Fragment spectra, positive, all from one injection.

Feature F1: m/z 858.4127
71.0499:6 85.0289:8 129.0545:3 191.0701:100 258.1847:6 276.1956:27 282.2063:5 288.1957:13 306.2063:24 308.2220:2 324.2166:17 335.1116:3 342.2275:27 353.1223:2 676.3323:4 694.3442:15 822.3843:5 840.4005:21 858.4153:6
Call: Neutral losses: H2O to 840.4005. Small ions: 85.0289 C4H5O2+, 71.0499 C4H7O+. No formula scored well. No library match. It comes off at 4.6 min.

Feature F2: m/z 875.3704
89.0537:3 127.8764:3 746.9686:5 759.3917:34 777.4030:100[C39H62NaO14+ (loss of H2O4S)] 795.4124:29[C39H64NaO15+ (loss of SO3)] 822.2110:5
Call: Ion formula probably C39H64NaO18S+. It comes off at 4.5 min.

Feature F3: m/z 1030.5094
83.0497:15[C5H7O+] 85.0289:8[C4H5O2+] 97.0292:3 111.0444:17[C6H7O2+] 127.0393:3 129.0548:10[C6H9O3+] 145.0493:4 171.0652:18[C8H11O4+] 189.0758:8[C8H13O5+] 226.2168:2 278.2478:7[C18H32NO+] 296.2596:5[C18H34NO2+] 356.2791:100[C20H38NO4+] 411.2903:9[C27H39O3+] 429.3013:12[C27H41O4+] 509.2585:3 518.3326:21[C26H48NO9+] 660.4488:2 714.3293:2 842.4327:3 968.4862:2 1030.5001:10[C46H80NO24+ (precursor)]
Call: Ion C46H80NO24+, likely [2M+NH4]+ of C23H38O12; structure open. Another ion of the same compound would help confirm this. It comes off at 4.8 min.

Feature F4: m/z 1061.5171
85.0289:21[C4H5O2+] 97.0288:19[C5H5O2+] 109.0651:6[C7H9O+] 115.0389:10[C5H7O3+] 129.0546:17[C6H9O3+] 147.0652:5[C6H11O4+] 157.0497:15[C7H9O4+] 159.0655:6[C7H11O4+] 165.0911:4 171.0650:11[C8H11O4+] 175.0602:29[C7H11O5+] 189.0761:6[C8H13O5+] 225.0761:6[C11H13O5+] 243.0866:7[C11H15O6+] 251.1796:30[C19H23+] 269.1899:100[C19H25O+] 287.2014:14[C19H27O2+] 303.1070:5[C13H19O8+] 321.1181:6[C13H21O9+] 353.2477:4[C24H33O2+] 393.2766:10 411.2901:17[C27H39O3+] 429.3000:13[C27H41O4+] 443.2458:4 447.3114:5[C27H43O5+] 461.2537:4 823.4058:4 881.4493:15[C45H69O17+ (loss of C6H12O6)]
Call: Ion formula probably C51H81O23+. Class: Steroids and steroid derivatives. It comes off at 4.7 min.

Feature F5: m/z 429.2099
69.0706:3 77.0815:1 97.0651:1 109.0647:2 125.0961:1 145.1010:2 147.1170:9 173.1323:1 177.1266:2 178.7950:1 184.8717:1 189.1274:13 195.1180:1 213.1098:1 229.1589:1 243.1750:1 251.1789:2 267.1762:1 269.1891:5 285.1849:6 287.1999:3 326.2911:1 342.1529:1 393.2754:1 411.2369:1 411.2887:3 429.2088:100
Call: Small ions: 173.1323 C13H17+, 147.1170 C11H15+, 145.1010 C11H13+, 125.0961 C8H13O+, 97.0651 C6H9O+, 69.0706 C5H9+. Ranked ion formulas (unconfirmed): C21H33O9+ (score 0.11, explains 74%). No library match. It comes off at 4.7 min.

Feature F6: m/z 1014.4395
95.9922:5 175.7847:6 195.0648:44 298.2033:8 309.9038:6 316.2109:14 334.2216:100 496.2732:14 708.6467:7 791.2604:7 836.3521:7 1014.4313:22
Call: Ion formula probably C52H69O20+. The selected precursor is its M+1 isotope peak. It comes off at 4.7 min.

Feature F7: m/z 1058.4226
75.9342:3 97.0290:3 137.0597:67[C8H9O2+] 151.0752:5[C9H11O2+] 161.0596:14[C10H9O2+] 175.0755:23[C11H11O2+] 181.0493:10[C9H9O4+] 187.0750:9[C12H11O2+] 217.0876:4 251.1052:4 279.1011:17[C18H15O3+] 291.0997:9 311.1275:100[C19H19O4+] 320.2414:7 323.1280:37[C20H19O4+] 336.2122:6 336.2462:6 341.1382:18[C20H21O5+] 342.8304:4 348.2381:7[C17H34NO6+] 392.2256:8 503.1920:13[C26H31O10+] 938.7755:4 1058.4335:6[C52H68NO22+ (precursor)]
Call: Ion formula probably C52H68NO22+. It comes off at 4.6 min.

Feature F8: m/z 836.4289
71.0501:6[C4H7O+] 85.0287:8[C4H5O2+] 129.0551:4 191.0702:100[C11H11O3+] 266.2118:3 284.2223:3 302.2323:10[C16H32NO4+] 320.2428:33[C16H34NO5+] 336.2914:2 353.1241:6[C17H21O8+] 510.3067:3 654.3508:5[C33H52NO12+ (loss of C6H14O6)] 672.3606:19[C33H54NO13+ (loss of C6H12O5)] 745.7922:3 800.4074:2 818.4155:26[C39H64NO17+ (loss of H2O)] 836.4266:5[C39H66NO18+ (precursor)]
Call: The ion is C39H66NO18+. Class: Steroids and steroid derivatives. This scan alone may not settle the call. It comes off at 4.7 min.

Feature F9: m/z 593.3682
69.0705:5[C5H9+] 85.0290:9[C4H5O2+] 97.0288:2 97.0653:3 109.0651:4[C7H9O+] 115.0756:12[C6H11O2+] 127.0389:4 139.0753:17[C8H11O2+] 145.0494:3 145.1011:2 149.1325:6[C11H17+] 157.1012:2 161.1325:3 167.1067:7[C10H15O2+] 241.1951:6[C18H25+] 251.1791:21[C19H23+] 269.1899:41[C19H25O+] 281.2260:3 287.2004:100[C19H27O2+] 299.2358:2 395.2953:3 413.3040:3 431.3156:32[C27H43O4+ (loss of C6H10O5)] 593.3684:8[C33H53O9+ (precursor)]
Call: Ion C33H53O9+, likely [M+H]+ of C33H52O9; structure open. Class: Steroids and steroid derivatives. It comes off at 4.8 min.

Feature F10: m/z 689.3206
69.0706:4[C5H9+] 85.0291:8[C4H5O2+] 109.0653:4[C7H9O+] 115.0758:8[C6H11O2+] 127.0386:4 145.0497:4 167.1064:5[C10H15O2+] 249.1641:19[C19H21+] 251.1797:2 267.1741:97[C19H23O+] 269.1899:4 279.2105:3 285.1847:100[C19H25O2+] 297.2216:4[C21H29O+] 336.2750:2 349.1469:2 365.1418:33[C19H25O5S+] 393.2803:7 411.2898:5[C27H39O3+] 447.3103:18 527.2676:6[C27H43O8S+ (loss of C6H10O5)] 609.3634:10[C33H53O10+ (loss of SO3)] 689.3130:3[C33H53O13S+ (precursor)]
Call: Ion C33H53O13S+, likely [M+H]+ of C33H52O13S; structure open. Class: Steroids and steroid derivatives. It comes off at 4.5 min.

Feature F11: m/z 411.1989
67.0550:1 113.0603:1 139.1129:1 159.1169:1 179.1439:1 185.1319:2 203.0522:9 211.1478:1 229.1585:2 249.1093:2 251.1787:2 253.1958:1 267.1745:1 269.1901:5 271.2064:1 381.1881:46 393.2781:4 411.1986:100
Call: Neutral losses: CH2O to 381.1881. Ranked ion formulas (unconfirmed): C25H31O3S+ (score 0.19, explains 83%). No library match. It comes off at 4.6 min.

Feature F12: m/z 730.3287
71.0498:6[C4H7O+] 72.8795:2 85.0291:10[C4H5O2+] 109.0629:2 127.0386:2 129.0545:5[C6H9O3+] 132.0654:3 178.0383:3 191.0701:100[C11H11O3+] 214.1435:10[C11H20NO3+] 232.1541:26[C11H22NO4+] 353.1228:6[C17H21O8+] 584.2711:14[C28H42NO12+ (loss of C6H10O4)] 730.3250:9[C34H52NO16+ (precursor)]
Call: Ion formula probably C34H52NO16+. This scan alone may not settle the call. It comes off at 4.7 min.

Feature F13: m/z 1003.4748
71.0498:14[C4H7O+] 85.0289:37[C4H5O2+] 97.0288:16[C5H5O2+] 115.0390:12[C5H7O3+] 129.0548:25[C6H9O3+] 147.0651:9[C6H11O4+] 163.0603:4[C6H11O5+] 225.0755:11[C11H13O5+] 243.0860:6[C11H15O6+] 247.1480:7[C19H19+] 255.1738:4[C18H23O+] 265.1588:22[C19H21O+] 283.1687:20[C19H23O2+] 301.1795:100[C19H25O3+] 397.1967:4[C31H25+] 413.2710:4 415.2121:11[C24H31O6+] 425.2683:8[C27H37O4+] 433.2209:23[C24H33O7+] 443.2783:14[C27H39O5+] 447.2375:4[C25H35O7+] 565.2608:13 579.2796:14[C30H43O11+] 693.3109:5[C35H49O14+] 707.3652:8[C37H55O13+] 711.3229:71[C35H51O15+] 835.4043:4 853.4205:92[C43H65O17+ (loss of C5H10O5)]
Call: Ion formula probably C48H75O22+. It comes off at 4.7 min.

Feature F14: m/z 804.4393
76.0144:6 85.0290:12[C4H5O2+] 91.8729:7 127.0394:6[C6H7O3+] 131.0791:7 145.0485:7 177.0556:7[C10H9O3+] 245.0877:7[C7H17O9+] 253.1933:7 271.2052:10[C19H27O+] 295.2053:19[C21H27O+] 313.2156:33[C21H29O2+] 331.2280:9[C21H31O3+] 336.3028:10 349.2371:100[C21H33O4+] 427.2840:7[C27H39O4+] 445.2954:23[C27H41O5+] 745.7979:10
Call: Ion formula probably C39H66NO16+. It comes off at 4.8 min.
Candidates for C39H62O16 [M+NH4]+, with the chance of each: C=C(CCC1(O)OC2CC3C4CC=C5CC(O)C(O)C(OC6OC(CO)C(O)C(O)C6O)C5(C)C4CCC3(C)C2C1C)COC1OC(CO)C(O)C(O)C1O, p=12%; not listed, p=88%

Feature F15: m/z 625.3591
69.0344:10[C4H5O+] 69.0706:15[C5H9+] 85.0291:22[C4H5O2+] 109.0653:17[C7H9O+] 115.0757:20[C6H11O2+] 127.0393:14[C6H7O3+] 133.1015:11[C10H13+] 145.0499:9[C6H9O4+] 145.1013:14[C11H13+] 147.1167:14[C11H15+] 157.1012:9[C12H13+] 159.1167:11[C12H15+] 161.0963:11[C11H13O+] 167.1071:19[C10H15O2+] 175.1120:15[C12H15O+] 197.1322:11[C15H17+] 223.1484:11[C17H19+] 237.1645:11[C18H21+] 249.1645:10[C19H21+] 265.1589:13[C19H21O+] 267.1742:93[C19H23O+] 283.1675:26 284.1768:15[C19H24O2+•] 285.1848:70[C19H25O2+] 301.1806:19[C19H25O3+] 445.2949:10[C27H41O5+ (loss of C6H12O6)] 463.3051:100[C27H43O6+ (loss of C6H10O5)] 625.3594:19[C33H53O11+ (precursor)]
Call: Ion formula probably C33H53O11+. Class: Steroids and steroid derivatives. It comes off at 4.6 min.
Candidates for C33H52O11 [M+H]+, with the chance of each: CC1C2C(CC3C4CC=C5CC(O)CC(O)C5(C)C4C(O)CC32C)OC12CCC(C)(COC1OC(CO)C(O)C(O)C1O)O2, p=18%; C=C(CCC1(O)OC2CC3C4CC=C5CC(O)CC(O)C5(C)C4C(O)CC3(C)C2C1C)COC1OC(CO)C(O)C(O)C1O, p=4%; not listed, p=78%

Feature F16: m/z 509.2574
95.0498:3 113.0602:6[C6H9O2+] 121.1013:2 139.0754:11[C8H11O2+] 149.1327:3 161.1322:2 163.1119:2 175.1116:2 225.1637:3 241.1954:3 251.1792:21[C19H23+] 269.1899:36[C19H25O+] 287.2005:64[C19H27O2+] 367.1573:9[C19H27O5S+ (loss of C8H14O2)] 393.2790:3 411.2894:7[C27H39O3+ (loss of H2O4S)] 429.2998:100[C27H41O4+ (loss of SO3)] 509.2542:3[C27H41O7S+ (precursor)]
Call: Ion C27H41O7S+, likely [M+H]+ of C27H40O7S; structure open. It comes off at 4.8 min.
Candidates for C27H40O7S [M+H]+, with the chance of each: C=C1CCC2(OC1)OC1CC3C4CC=C5CC(O)CC(OS(=O)(=O)O)C5(C)C4CCC3(C)C1C2C (in silico), p=9%; C=C1CCC2(OC1)OC1CC3C4CC=C5CC(OS(=O)(=O)O)CC(O)C5(C)C4CCC3(C)C1C2C (in silico), p=4%; not listed, p=87%

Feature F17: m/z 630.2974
69.0706:12[C5H9+] 71.0498:25[C4H7O+] 83.0499:14[C5H7O+] 85.0290:100[C4H5O2+] 97.0288:8[C5H5O2+] 103.0384:3 111.0446:14[C6H7O2+] 111.1169:9[C8H15+] 127.0389:24[C6H7O3+] 129.0547:48[C6H9O3+] 141.0182:35[C6H5O4+] 145.0495:55[C6H9O4+] 147.0651:21[C6H11O4+] 159.0286:17[C6H7O5+] 163.0601:25[C6H11O5+] 177.0393:5[C6H9O6+] 237.0749:3 255.0858:6[C12H15O6+] 269.0677:4 273.0975:5[C12H17O7+] 287.0766:4 305.0855:7[C12H17O9+] 309.1165:4 321.0820:5[C12H17O10+] 323.0959:4 336.2393:5[C16H34NO6+] 554.9664:3 563.2433:3
Call: Ion formula probably C26H48NO16+. It comes off at 4.6 min.

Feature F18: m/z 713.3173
269.1900:3 445.0890:2 597.3396:54 615.3498:100[C33H52NaO9+ (loss of H2O4S)] 633.3605:39[C33H54NaO10+ (loss of SO3)]
Call: Ion C33H54NaO13S+, likely [M+Na]+ of C33H54O13S; structure open. Class: Steroids and steroid derivatives. It comes off at 4.8 min.

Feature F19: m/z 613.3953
69.0706:6[C5H9+] 81.0704:21[C6H9+] 85.0287:6[C4H5O2+] 95.0859:9[C7H11+] 99.0809:62[C6H11O+] 109.1014:23[C8H13+] 127.1120:10[C8H15O+] 147.1166:22[C11H15+] 153.1270:6[C10H17O+] 157.1019:10[C12H13+] 159.1172:10[C12H15+] 185.1322:6[C14H17+] 197.1321:6[C15H17+] 209.1346:6 211.1480:9[C16H19+] 243.1747:9[C17H23O+] 251.1797:21[C19H23+] 253.1950:49[C19H25+] 255.1748:10[C18H23O+] 269.1902:89[C19H25O+] 271.2058:90[C19H27O+] 281.2265:14[C21H29+] 287.1998:20[C19H27O2+] 299.2370:39[C21H31O+] 379.2997:37 397.3102:100 415.3221:22[C27H43O3+ (loss of C6H14O7)] 433.3309:19[C27H45O4+ (loss of C6H12O6)]
Call: Ion C33H57O10+, likely [M+H]+ of C33H56O10; structure open. It comes off at 4.6 min.
Candidates for C33H56O10 [M+H]+, with the chance of each: CC(CO)CCC(O)C(C)C1C(O)CC2C3CC=C4CC(OC5OC(CO)C(O)C(O)C5O)CCC4(C)C3C(O)CC21C, p=15%; CC(CCC(O)C(C)C1C(O)CC2C3CC=C4CC(O)CCC4(C)C3C(O)CC21C)COC1OC(CO)C(O)C(O)C1O, p=9%; CC(C)C(O)CC(O)C(C)C1C(O)CC2C3CC=C4CC(OC5OC(CO)C(O)C(O)C5O)CCC4(C)C3C(O)CC21C, p=5%; CC(C(O)CCC(C)(C)O)C1C(O)CC2C3CC=C4CC(O)CC(OC5OC(CO)C(O)C(O)C5O)C4(C)C3CCC21C, p=3%; not listed, p=68%

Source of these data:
Organism: Albuca bracteata
Mass spectrometer: Orbitrap Fusion
Setting: botanical garden, adult live plants
Material: leaf
Data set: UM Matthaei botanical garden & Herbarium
